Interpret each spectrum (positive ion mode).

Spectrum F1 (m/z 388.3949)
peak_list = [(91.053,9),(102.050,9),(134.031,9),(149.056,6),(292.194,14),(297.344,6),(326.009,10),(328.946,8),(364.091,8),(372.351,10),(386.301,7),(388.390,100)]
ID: Best ion formula, uncertain: C27H50N+. It comes off at 269 s.

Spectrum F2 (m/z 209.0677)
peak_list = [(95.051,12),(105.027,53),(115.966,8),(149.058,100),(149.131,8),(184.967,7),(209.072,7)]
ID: Candidate ion formulas, none certain: C8H9N4O3+ 0.17. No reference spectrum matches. It comes off at 61 s.

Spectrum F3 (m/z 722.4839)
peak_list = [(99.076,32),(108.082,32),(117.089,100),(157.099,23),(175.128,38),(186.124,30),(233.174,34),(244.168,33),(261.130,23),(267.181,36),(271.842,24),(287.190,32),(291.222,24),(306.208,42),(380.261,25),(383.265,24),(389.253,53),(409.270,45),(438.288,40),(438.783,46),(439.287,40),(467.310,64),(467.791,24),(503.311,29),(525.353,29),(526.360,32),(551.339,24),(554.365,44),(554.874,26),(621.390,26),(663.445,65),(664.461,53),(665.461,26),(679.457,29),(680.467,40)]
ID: Losses from the precursor: C2H2O to 680.467. Fragments with one fitting formula: 108.082 C7H10N+. No confident formula. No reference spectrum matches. It comes off at 428 s.

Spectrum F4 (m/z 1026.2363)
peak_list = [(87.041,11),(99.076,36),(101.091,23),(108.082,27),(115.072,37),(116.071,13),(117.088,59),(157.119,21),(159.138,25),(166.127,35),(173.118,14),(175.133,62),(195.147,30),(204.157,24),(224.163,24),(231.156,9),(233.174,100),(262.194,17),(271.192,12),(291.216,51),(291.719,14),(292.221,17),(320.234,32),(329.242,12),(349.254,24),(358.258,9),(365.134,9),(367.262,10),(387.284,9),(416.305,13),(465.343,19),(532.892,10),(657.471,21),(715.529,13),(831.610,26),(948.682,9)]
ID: Fragments with one fitting formula: 116.071 C5H10NO2+, 108.082 C7H10N+. No confident formula. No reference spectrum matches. It comes off at 408 s.

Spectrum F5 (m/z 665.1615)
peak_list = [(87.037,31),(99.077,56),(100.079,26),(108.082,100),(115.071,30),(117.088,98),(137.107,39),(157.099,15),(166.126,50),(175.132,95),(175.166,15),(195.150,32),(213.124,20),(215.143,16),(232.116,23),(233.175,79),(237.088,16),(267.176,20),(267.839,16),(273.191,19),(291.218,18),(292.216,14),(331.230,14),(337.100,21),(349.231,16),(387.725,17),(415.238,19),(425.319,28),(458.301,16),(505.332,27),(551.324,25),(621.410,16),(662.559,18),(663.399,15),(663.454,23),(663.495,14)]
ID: Fragments with one fitting formula: 137.107 C8H13N2+, 108.082 C7H10N+. No confident formula. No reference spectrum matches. It comes off at 363 s.

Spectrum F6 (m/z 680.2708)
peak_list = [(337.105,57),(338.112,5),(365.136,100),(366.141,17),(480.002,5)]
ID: Candidate ion formulas, none certain: C36H42NO12+ 0.12. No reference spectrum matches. It comes off at 144 s.

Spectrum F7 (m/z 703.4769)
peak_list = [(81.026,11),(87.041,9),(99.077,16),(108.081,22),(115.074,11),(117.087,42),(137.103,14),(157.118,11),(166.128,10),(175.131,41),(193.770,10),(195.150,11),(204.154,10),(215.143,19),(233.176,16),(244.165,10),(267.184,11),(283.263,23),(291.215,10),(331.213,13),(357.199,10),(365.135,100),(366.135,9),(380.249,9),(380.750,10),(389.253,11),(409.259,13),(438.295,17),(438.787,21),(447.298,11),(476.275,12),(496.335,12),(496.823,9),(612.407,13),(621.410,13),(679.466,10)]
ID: Losses from the precursor: C3H9NO2 to 612.407. Fragments with one fitting formula: 108.081 C7H10N+. No confident formula. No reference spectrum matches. It comes off at 409 s.

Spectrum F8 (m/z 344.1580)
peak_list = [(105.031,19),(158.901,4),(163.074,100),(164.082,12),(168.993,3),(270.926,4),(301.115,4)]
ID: Tentatively Di(propylene glycol) dibenzoate, CC(COCC(C)OC(=O)c1ccccc1)OC(=O)c1ccccc1 or a related isomer (C20H22O5, [M+H]+). The selected precursor is its M+1 isotope peak. It comes off at 83 s.

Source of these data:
MS platform: maXis
Sample metadata: run type: blank
Data set: DrugMetabolism
MassIVE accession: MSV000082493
